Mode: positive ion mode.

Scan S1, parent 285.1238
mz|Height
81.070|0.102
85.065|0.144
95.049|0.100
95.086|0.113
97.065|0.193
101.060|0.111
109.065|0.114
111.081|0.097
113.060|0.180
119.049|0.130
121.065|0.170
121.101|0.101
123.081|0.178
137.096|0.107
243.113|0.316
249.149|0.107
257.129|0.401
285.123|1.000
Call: The ion is C16H17N2O3+. A better scan would help confirm this. (p = 0.94). Retention 247 s.
Peak assignments: 81.070 C6H9+; 85.065 C5H9O+; 95.049 C6H7O+ (C10H10N2O2 lost); 95.086 C7H11+ (C9H6N2O3 lost); 97.065 C6H9O+ (C10H8N2O2 lost); 101.060 C5H9O2+ (C11H8N2O lost); 109.065 C7H9O+ (C9H8N2O2 lost); 111.081 C7H11O+ (C9H6N2O2 lost); 113.060 C6H9O2+ (C10H8N2O lost); 119.049 C8H7O+ (C8H10N2O2 lost); 121.065 C8H9O+ (C8H8N2O2 lost); 121.101 C9H13+ (C7H4N2O3 lost); 123.081 C8H11O+ (C8H6N2O2 lost); 137.096 C9H13O+ (C7H4N2O2 lost); 243.113 C14H15N2O2+ (C2H2O lost); 257.129 C15H17N2O2+ (CO lost); 285.123 precursor

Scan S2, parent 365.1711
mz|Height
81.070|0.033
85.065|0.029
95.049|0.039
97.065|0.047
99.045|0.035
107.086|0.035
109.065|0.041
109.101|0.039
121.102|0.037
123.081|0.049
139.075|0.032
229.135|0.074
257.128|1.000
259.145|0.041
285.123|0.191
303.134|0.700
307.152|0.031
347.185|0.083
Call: Best ion formula, uncertain: C18H25N2O6+. (p = 0.53). Retention 253 s.
Peak assignments: 97.065 C6H9O+; 109.065 C7H9O+; 123.081 C8H11O+; 229.135 C14H17N2O+ (C4H8O5 lost); 257.128 C15H17N2O2+ (C3H8O4 lost); 259.145 C15H19N2O2+ (C3H6O4 lost); 285.123 C16H17N2O3+ (C2H8O3 lost); 303.134 C16H19N2O4+ (C2H6O2 lost)

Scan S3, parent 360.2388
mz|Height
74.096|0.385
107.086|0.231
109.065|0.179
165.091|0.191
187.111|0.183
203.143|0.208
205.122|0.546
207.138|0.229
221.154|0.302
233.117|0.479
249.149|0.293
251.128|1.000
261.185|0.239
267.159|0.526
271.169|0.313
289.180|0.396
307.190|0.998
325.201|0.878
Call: The ion is C18H34NO6+. (p = 0.99). Retention 258 s.
Peak assignments: 107.086 C8H11+; 109.065 C7H9O+; 165.091 C10H13O2+ (C8H21NO4 lost); 187.111 C13H15O+ (C5H19NO5 lost); 249.149 C15H21O3+ (C3H13NO3 lost); 261.185 C17H25O2+ (CH9NO4 lost); 267.159 C15H23O4+ (C3H11NO2 lost); 271.169 C18H23O2+ (H11NO4 lost); 289.180 C18H25O3+ (H9NO3 lost); 307.190 C18H27O4+ (2 H2O + NH3 lost); 325.201 C18H29O5+ (H2O + NH3 lost)

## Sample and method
Study organism: Cyanobacteria
Instrument: Q Exactive
Study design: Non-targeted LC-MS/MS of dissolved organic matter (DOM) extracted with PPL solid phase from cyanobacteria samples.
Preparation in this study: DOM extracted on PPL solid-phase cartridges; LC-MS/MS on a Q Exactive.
Material: dissolved organic matter PPL extract
Extract: PPL solid phase extraction
Title: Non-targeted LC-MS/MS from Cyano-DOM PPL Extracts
